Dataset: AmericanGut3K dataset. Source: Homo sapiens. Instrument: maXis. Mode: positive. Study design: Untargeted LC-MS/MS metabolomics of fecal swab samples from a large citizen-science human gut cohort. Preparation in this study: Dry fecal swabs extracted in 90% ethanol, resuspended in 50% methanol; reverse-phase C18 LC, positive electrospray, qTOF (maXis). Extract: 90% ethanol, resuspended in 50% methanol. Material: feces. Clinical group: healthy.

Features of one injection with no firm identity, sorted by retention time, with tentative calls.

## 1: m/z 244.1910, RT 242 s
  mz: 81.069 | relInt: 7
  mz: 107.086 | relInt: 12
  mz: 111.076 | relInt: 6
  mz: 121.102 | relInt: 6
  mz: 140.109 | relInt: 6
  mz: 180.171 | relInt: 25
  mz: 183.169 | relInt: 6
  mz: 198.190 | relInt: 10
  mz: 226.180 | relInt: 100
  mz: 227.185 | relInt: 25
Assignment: C13H26NO3+; most likely C13H25NO3 as [M+H]+. No structure assigned. This scan alone may not settle the call.
Peaks: 81.069 C6H9+; 107.086 C8H11+; 226.180 C13H24NO2+

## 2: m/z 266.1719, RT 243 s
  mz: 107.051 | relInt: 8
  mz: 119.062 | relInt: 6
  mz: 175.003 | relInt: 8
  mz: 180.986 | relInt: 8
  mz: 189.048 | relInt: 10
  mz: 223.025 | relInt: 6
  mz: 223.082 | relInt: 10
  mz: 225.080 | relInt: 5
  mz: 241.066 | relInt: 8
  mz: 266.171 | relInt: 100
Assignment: Ion formula C13H25NNaO3+; adduct and structure open. Another ion of the same compound would help confirm this.

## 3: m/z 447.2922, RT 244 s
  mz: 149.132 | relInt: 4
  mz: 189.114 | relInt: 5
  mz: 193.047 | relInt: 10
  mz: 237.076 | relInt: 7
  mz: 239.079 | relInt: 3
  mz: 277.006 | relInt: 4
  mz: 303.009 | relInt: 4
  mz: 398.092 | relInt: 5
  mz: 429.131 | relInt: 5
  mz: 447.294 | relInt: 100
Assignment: Ion formula C21H44NaO8+; adduct and structure open. Another ion of the same compound would help confirm this.

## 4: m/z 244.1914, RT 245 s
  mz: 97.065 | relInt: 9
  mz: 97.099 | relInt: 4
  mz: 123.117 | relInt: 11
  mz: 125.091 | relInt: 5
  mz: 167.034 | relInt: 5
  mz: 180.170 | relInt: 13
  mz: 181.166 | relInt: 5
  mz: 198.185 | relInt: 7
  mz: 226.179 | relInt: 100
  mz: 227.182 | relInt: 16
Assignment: C13H26NO3+; most likely C13H25NO3 as [M+H]+. No structure assigned. This scan alone may not settle the call.
Chance of each structure for C13H25NO3 [M+H]+: 0.38 N-Undecanoylglycine, CCCCCCCCCCC(=O)NCC(=O)O; 0.62 something else
Peaks: 97.065 C6H9O+; 123.117 C9H15+; 198.185 C12H24NO+; 226.179 C13H24NO2+

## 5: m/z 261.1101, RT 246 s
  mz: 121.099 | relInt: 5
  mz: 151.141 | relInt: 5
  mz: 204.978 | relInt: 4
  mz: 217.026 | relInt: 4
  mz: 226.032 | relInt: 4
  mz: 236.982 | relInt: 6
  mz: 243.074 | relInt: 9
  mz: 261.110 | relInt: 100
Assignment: Ion formula C13H18NaO4+; adduct and structure open. Another ion of the same compound would help confirm this.

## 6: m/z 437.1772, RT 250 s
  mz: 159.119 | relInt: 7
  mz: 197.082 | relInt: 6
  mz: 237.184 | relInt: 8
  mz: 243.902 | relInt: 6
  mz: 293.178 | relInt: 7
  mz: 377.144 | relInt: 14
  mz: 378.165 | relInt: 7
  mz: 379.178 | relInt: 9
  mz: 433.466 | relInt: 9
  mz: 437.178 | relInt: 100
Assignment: Best ion formula, uncertain: C20H30NaO9+. This scan alone may not settle the call.

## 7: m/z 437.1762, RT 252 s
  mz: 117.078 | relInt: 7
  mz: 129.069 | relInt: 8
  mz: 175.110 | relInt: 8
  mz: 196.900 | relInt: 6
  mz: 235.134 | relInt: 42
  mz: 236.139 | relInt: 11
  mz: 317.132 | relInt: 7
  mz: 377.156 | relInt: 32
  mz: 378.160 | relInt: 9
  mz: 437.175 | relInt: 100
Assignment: Ion formula C20H30NaO9+; adduct and structure open. This scan alone may not settle the call.

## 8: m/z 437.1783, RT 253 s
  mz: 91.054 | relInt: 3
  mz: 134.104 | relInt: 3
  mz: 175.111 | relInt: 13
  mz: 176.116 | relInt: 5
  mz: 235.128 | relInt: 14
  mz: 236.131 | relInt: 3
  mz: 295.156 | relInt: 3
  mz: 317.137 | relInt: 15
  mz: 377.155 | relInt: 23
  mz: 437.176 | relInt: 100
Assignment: Best ion formula, uncertain: C20H30NaO9+.
Peaks: 91.054 C7H7+; 175.111 C12H15O+; 235.128 C12H20NaO3+; 377.155 C18H26NaO7+; 437.176 C20H30NaO9+ (precursor)

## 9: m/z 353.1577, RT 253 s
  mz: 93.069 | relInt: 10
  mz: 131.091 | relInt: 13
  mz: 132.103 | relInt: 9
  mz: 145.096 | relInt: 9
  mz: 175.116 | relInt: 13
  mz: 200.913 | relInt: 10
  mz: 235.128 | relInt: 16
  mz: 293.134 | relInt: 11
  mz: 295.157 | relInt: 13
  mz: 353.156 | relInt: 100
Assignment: Ion formula C16H26NaO7+; adduct and structure open. This scan alone may not settle the call.

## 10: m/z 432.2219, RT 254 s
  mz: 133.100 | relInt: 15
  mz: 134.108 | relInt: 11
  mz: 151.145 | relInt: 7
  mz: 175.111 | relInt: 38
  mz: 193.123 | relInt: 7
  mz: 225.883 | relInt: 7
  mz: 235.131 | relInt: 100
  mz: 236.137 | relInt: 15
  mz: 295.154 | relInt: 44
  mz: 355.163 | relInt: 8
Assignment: Best ion formula, uncertain: C20H34NO9+.
Peaks: 133.100 C10H13+; 175.111 C12H15O+; 193.123 C12H17O2+; 235.131 C14H19O3+; 295.154 C16H23O5+

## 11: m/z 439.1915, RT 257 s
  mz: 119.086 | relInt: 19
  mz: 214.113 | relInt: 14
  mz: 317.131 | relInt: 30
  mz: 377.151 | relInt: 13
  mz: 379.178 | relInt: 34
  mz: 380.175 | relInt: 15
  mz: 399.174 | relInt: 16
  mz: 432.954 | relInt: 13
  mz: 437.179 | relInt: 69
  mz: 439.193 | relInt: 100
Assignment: Best ion formula, uncertain: C20H32NaO9+. This scan alone may not settle the call.

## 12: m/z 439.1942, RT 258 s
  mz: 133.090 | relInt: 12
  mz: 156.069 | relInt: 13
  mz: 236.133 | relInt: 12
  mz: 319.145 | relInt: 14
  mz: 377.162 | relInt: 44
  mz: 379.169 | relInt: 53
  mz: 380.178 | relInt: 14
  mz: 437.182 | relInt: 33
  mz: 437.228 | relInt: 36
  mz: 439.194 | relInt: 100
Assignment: Best ion formula, uncertain: C20H32NaO9+. This scan alone may not settle the call.

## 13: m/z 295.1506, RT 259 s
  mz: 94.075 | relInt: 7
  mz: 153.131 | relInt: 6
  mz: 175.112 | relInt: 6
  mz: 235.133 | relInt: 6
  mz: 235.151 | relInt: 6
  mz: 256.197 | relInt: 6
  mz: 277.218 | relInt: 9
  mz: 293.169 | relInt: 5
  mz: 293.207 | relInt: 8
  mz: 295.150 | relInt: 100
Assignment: Ion formula C14H24NaO5+; adduct and structure open. This scan alone may not settle the call.

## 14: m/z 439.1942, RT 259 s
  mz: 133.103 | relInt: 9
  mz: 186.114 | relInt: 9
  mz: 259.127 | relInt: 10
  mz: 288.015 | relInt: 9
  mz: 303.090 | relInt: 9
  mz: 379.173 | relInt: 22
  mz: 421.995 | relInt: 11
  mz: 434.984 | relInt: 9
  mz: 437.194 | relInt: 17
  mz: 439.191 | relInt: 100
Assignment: Ion formula C20H32NaO9+; adduct and structure open. This scan alone may not settle the call.

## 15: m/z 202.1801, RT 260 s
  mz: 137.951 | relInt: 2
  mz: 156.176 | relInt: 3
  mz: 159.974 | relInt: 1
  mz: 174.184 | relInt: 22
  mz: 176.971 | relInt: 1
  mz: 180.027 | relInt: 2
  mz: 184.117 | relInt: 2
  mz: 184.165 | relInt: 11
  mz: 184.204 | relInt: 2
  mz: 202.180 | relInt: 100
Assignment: C11H24NO2+; most likely C11H23NO2 as [M+H]+. No structure assigned. This scan alone may not settle the call.
Peaks: 174.184 C10H24NO+; 202.180 C11H24NO2+ (precursor)

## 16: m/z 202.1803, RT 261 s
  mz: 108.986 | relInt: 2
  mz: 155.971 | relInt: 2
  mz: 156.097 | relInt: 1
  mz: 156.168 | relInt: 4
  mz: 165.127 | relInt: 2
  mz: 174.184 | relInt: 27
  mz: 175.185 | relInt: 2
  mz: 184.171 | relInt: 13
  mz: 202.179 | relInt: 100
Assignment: C11H24NO2+; most likely C11H23NO2 as [M+H]+. No structure assigned. This scan alone may not settle the call.
Peaks: 174.184 C10H24NO+; 202.179 C11H24NO2+ (precursor)

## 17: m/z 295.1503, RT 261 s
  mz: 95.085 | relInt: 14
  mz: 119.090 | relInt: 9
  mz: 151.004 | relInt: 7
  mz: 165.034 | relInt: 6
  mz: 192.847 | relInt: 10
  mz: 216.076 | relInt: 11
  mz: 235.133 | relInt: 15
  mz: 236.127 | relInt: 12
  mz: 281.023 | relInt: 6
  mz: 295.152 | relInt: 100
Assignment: Best ion formula, uncertain: C14H24NaO5+. This scan alone may not settle the call.

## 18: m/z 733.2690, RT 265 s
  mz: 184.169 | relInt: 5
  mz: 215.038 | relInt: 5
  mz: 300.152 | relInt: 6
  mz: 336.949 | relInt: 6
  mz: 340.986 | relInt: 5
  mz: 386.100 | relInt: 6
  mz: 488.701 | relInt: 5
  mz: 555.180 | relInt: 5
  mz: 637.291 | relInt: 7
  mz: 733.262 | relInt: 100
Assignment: Best ion formula, uncertain: C34H46NaO16+. This scan alone may not settle the call.

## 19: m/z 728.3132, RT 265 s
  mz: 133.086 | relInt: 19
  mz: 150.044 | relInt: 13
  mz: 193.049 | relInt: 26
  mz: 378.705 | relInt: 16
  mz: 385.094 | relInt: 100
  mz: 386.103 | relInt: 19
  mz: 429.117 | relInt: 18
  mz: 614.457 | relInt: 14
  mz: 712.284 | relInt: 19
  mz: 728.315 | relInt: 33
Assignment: Best ion formula, uncertain: C34H50NO16+. Another ion of the same compound would help confirm this.
Peaks: 133.086 C6H13O3+; 193.049 C10H9O4+; 385.094 C23H15NO5+•; 386.103 C23H16NO5+; 712.284 C33H46NO16+; 728.315 C34H50NO16+ (precursor)

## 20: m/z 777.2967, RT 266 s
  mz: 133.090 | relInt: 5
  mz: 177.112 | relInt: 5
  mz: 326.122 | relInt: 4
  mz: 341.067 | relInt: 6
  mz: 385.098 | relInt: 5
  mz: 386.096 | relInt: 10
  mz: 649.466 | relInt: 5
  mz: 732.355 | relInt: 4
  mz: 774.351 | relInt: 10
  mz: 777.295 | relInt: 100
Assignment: No formula scored well. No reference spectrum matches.

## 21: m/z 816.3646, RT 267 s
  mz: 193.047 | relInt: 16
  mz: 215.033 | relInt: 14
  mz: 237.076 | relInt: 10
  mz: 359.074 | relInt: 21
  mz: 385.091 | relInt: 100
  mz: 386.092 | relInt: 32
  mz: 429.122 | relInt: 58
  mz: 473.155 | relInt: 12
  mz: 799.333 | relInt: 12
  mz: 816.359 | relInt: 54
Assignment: Neutral losses: NH3 to 799.333. No formula scored well. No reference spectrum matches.

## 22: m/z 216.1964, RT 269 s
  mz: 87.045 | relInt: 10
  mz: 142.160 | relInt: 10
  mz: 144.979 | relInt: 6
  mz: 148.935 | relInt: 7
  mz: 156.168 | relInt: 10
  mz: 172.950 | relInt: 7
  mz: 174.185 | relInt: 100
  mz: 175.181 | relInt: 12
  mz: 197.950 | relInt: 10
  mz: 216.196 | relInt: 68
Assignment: C12H26NO2+; most likely C12H25NO2 as [M+H]+. No structure assigned. This scan alone may not settle the call.
Chance of each structure for C12H25NO2 [M+H]+: 0.13 CC(=O)NCCCCCCCCCCO (in silico); 0.04 CCCCCCCCN(CCO)C(C)=O (in silico); 0.83 something else
Peaks: 87.045 C4H7O2+; 142.160 C9H20N+; 174.185 C10H24NO+; 216.196 C12H26NO2+ (precursor)

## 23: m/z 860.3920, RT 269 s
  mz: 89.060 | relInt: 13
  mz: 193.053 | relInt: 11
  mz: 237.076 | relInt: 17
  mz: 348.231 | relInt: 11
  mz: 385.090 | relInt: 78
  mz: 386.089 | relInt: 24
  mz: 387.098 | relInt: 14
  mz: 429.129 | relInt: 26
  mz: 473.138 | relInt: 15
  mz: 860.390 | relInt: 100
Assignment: By mass alone: 89.060 C4H9O2+. Commonly read as 89.060 (polyethylene glycol unit), though other structures fit. No formula scored well. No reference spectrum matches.

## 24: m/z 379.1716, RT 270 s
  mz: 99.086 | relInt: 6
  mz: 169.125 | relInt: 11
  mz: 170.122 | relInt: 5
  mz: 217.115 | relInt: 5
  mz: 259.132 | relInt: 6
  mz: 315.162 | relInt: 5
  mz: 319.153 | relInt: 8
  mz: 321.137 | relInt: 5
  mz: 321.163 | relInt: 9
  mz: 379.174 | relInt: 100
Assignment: Best ion formula, uncertain: C18H28NaO7+. This scan alone may not settle the call.

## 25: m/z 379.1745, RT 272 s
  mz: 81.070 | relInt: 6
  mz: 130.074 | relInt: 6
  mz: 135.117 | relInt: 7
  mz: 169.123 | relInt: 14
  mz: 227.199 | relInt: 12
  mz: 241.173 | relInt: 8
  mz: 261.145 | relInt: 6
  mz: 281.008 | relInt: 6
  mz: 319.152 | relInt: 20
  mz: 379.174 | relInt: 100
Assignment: Best ion formula, uncertain: C20H27O7+.

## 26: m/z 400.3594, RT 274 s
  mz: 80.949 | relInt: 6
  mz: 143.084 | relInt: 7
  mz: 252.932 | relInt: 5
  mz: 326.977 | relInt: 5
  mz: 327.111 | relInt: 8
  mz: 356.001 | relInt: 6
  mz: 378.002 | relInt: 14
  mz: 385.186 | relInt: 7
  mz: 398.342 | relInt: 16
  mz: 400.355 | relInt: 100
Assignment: Best ion formula, uncertain: C27H46NO+. This scan alone may not settle the call.

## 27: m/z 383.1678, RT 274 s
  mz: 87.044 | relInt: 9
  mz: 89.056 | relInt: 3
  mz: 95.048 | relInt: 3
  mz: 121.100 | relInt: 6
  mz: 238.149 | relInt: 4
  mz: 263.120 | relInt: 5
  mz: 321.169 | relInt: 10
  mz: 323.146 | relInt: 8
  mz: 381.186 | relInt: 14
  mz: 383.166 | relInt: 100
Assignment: Best ion formula, uncertain: C17H28NaO8+.

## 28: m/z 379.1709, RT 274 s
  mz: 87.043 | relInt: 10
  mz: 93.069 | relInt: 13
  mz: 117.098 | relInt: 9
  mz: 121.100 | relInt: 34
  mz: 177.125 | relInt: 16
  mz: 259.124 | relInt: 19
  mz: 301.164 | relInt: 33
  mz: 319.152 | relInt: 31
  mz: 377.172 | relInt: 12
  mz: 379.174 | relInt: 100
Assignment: Best ion formula, uncertain: C18H28NaO7+. This scan alone may not settle the call.

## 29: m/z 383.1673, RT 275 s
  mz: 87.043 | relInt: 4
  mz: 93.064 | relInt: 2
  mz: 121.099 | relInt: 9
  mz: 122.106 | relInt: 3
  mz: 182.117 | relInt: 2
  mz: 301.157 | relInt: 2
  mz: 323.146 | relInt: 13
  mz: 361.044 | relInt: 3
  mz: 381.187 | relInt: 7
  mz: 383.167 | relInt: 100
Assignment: Best ion formula, uncertain: C17H28NaO8+.

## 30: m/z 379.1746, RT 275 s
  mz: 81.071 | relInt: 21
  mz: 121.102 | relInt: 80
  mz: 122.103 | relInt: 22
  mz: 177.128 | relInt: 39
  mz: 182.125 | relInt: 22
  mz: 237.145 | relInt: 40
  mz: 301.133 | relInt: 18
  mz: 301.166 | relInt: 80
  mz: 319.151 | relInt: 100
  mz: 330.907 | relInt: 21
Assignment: By mass alone: 121.102 C9H13+, 81.071 C6H9+. No formula scored well. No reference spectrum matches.

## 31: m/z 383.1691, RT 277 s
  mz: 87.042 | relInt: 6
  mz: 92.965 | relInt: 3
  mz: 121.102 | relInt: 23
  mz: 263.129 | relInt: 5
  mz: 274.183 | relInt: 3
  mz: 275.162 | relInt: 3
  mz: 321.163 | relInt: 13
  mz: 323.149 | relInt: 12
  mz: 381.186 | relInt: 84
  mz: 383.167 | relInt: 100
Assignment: Best ion formula, uncertain: C17H28NaO8+. This scan alone may not settle the call.

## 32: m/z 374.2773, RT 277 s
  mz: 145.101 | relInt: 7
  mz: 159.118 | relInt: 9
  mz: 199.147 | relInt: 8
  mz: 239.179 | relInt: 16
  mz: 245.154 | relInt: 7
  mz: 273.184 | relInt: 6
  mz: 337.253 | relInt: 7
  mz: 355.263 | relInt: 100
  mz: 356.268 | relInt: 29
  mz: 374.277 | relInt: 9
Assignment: Best ion formula, uncertain: C24H37O3+. The selected precursor is its M+1 isotope peak.

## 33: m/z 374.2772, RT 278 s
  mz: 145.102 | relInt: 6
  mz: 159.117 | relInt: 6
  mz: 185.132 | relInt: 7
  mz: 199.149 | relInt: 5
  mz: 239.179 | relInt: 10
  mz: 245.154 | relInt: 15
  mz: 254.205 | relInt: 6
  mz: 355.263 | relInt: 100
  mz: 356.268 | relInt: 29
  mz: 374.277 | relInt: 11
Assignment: Best ion formula, uncertain: C24H37O3+. The selected precursor is its M+1 isotope peak.

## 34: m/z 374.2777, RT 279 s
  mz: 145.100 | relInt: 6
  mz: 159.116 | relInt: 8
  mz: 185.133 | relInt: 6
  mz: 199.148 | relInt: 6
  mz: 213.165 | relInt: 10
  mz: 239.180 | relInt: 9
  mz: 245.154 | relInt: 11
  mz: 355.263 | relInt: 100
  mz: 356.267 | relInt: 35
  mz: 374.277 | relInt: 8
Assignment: Best ion formula, uncertain: C24H37O3+. The selected precursor is its M+1 isotope peak.
